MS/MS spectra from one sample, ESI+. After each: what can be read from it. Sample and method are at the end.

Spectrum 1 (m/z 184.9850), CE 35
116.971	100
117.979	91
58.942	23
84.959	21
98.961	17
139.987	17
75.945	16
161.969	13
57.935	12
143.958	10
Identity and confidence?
Reads as inorganic or metal-containing ion. It comes off at 748 s.

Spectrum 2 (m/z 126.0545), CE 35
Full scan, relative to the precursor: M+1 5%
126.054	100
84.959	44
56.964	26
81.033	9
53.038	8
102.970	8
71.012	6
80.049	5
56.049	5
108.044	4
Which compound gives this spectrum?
Ion C6H8NO2+, likely [M+H]+ of C6H7NO2; structure open. It comes off at 748 s.

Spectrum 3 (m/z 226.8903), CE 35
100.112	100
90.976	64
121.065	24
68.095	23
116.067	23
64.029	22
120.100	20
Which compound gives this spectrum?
Reads as inorganic or metal-containing ion. A better scan would help confirm this. The spectrum may be mixed. It comes off at 748 s.

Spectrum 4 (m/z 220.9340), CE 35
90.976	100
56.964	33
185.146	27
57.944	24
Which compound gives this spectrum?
Reads as inorganic or metal-containing ion. It comes off at 749 s.

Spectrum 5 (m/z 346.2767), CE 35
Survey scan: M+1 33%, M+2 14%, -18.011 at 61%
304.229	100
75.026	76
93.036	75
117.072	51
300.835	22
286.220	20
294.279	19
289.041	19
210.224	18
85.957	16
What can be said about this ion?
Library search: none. Tentative formulas, best first: C19H40NO2S+ (64% of fragment height). Losses from the precursor: C3H6 to 304.229. It comes off at 749 s.

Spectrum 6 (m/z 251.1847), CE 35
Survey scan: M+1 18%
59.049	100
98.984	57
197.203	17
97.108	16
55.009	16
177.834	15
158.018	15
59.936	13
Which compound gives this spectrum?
Ion formula C12H27O5+; adduct and structure open. A better scan would help confirm this. Much of the strong signal is not assigned to this ion. It comes off at 749 s.

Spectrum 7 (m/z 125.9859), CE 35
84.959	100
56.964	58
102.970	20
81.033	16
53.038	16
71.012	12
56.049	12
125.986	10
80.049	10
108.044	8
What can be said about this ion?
Reads as calcium adduct ion (CaC3H4NO2+). The spectrum may be mixed. It comes off at 749 s.

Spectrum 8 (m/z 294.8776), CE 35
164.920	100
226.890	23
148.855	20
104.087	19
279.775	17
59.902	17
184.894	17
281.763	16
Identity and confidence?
Reads as inorganic or metal-containing ion. The spectrum may be mixed. It comes off at 749 s.

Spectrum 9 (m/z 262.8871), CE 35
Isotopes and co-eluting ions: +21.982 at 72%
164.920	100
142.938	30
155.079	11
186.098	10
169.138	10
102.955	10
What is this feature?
Reads as inorganic or metal-containing ion. It comes off at 749 s.

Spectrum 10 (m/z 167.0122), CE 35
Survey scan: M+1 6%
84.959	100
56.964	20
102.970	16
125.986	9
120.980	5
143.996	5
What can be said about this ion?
Reads as calcium adduct ion (CaC5H7N2O2+). It comes off at 750 s.

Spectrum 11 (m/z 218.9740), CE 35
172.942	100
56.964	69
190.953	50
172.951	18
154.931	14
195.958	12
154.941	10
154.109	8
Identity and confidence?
Reads as inorganic or metal-containing ion. It comes off at 750 s.

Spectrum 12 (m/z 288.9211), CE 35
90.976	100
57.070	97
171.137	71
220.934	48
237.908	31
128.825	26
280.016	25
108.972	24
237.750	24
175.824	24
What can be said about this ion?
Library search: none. No formula scored well. It comes off at 750 s.

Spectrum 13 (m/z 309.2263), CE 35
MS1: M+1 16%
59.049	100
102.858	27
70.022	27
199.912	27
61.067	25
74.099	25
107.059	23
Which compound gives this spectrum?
Tentatively PPG (5), CC(O)COC(C)COC(C)COC(C)COC(C)CO (C15H32O6, [M+H]+). Much of the strong signal is not assigned to this ion. It comes off at 750 s.

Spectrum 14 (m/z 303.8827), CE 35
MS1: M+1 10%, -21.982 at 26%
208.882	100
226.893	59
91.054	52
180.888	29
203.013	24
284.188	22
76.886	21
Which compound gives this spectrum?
Reads as inorganic or metal-containing ion. It comes off at 751 s.

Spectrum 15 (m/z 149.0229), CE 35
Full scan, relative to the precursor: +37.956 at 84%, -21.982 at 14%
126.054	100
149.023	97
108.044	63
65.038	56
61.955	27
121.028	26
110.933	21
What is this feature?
Ion formula C8H5O3+; adduct and structure open. Much of the strong signal is not assigned to this ion. It comes off at 751 s.

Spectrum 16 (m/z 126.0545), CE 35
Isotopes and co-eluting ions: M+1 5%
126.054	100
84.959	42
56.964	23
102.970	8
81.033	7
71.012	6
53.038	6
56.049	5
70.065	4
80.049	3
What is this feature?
Ion C6H8NO2+, likely [M+H]+ of C6H7NO2; structure open. It comes off at 751 s.

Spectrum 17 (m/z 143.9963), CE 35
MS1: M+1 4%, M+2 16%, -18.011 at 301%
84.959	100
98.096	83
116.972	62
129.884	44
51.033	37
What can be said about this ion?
Reads as inorganic or metal-containing ion. It comes off at 751 s.

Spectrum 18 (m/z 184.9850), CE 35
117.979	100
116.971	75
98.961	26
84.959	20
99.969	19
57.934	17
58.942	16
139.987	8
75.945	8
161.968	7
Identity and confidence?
Reads as inorganic or metal-containing ion. It comes off at 751 s.

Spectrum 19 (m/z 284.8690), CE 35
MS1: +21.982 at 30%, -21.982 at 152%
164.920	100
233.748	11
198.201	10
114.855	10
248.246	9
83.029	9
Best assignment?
Reads as inorganic or metal-containing ion. It comes off at 751 s.

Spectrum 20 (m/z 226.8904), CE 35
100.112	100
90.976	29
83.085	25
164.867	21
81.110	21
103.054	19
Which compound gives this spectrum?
Reads as inorganic or metal-containing ion. A better scan would help confirm this. The spectrum may be mixed. It comes off at 752 s.

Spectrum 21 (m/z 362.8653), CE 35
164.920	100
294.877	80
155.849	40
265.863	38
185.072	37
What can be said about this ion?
Reads as inorganic or metal-containing ion. It comes off at 752 s.

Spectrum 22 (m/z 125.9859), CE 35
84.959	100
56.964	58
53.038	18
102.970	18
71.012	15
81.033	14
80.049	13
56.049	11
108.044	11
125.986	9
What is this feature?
Reads as calcium adduct ion (CaC3H4NO2+). The spectrum may be mixed. It comes off at 752 s.

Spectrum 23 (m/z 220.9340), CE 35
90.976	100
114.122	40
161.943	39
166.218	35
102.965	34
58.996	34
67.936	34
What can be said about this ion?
Reads as inorganic or metal-containing ion. It comes off at 752 s.

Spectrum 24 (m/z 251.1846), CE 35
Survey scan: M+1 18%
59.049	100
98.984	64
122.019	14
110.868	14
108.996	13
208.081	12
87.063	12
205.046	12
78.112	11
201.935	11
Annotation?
Ion formula C12H27O5+; adduct and structure open. A better scan would help confirm this. Much of the strong signal is not assigned to this ion. It comes off at 753 s.

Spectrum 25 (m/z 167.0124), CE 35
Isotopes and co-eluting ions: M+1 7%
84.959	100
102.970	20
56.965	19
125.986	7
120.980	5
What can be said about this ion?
Reads as inorganic or metal-containing ion. It comes off at 753 s.

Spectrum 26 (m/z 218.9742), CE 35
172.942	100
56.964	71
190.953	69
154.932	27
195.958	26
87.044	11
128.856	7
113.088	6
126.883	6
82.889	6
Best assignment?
Reads as inorganic or metal-containing ion. It comes off at 753 s.

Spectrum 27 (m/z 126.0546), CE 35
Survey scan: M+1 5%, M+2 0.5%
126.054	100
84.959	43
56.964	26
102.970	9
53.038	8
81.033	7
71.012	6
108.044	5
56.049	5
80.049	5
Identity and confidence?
Ion C6H8NO2+, likely [M+H]+ of C6H7NO2; structure open. It comes off at 754 s.

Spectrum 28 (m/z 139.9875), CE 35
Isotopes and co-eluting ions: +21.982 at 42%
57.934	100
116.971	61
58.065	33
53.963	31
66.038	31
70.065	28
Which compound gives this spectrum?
Reads as inorganic or metal-containing ion. A better scan would help confirm this. It comes off at 754 s.

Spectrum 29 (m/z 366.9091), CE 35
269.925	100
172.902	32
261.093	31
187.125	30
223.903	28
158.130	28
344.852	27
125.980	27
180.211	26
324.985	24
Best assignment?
Reads as inorganic or metal-containing ion. It comes off at 755 s.

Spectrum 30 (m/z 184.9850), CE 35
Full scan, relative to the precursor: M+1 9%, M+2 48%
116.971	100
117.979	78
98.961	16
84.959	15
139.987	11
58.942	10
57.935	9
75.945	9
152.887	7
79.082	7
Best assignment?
Reads as inorganic or metal-containing ion. It comes off at 755 s.

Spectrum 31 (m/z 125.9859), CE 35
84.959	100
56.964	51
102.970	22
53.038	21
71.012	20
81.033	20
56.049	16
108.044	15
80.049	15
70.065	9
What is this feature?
Reads as calcium adduct ion (CaC3H4NO2+). The spectrum may be mixed. It comes off at 755 s.

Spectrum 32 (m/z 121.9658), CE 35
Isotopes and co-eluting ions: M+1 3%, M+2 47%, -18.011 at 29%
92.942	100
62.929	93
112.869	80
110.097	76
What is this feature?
Reads as inorganic or metal-containing ion. It comes off at 755 s.

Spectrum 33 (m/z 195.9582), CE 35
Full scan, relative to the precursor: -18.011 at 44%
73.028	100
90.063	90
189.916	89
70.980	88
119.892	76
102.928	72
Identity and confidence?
Reads as inorganic or metal-containing ion. It comes off at 755 s.

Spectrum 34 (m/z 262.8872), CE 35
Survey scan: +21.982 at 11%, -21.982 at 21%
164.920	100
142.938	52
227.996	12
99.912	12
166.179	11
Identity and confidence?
Reads as inorganic or metal-containing ion. It comes off at 756 s.

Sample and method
Sample origin: Homo sapiens
Instrument: Obitrap ID-X Tribrid
Time: 2-10 days (fresh, pre-placement)
Method: HILIC, positive ESI, metabolomics
Material: tibial bone
Clinical group: deceased body donor
Decomposition stage: Fresh
Data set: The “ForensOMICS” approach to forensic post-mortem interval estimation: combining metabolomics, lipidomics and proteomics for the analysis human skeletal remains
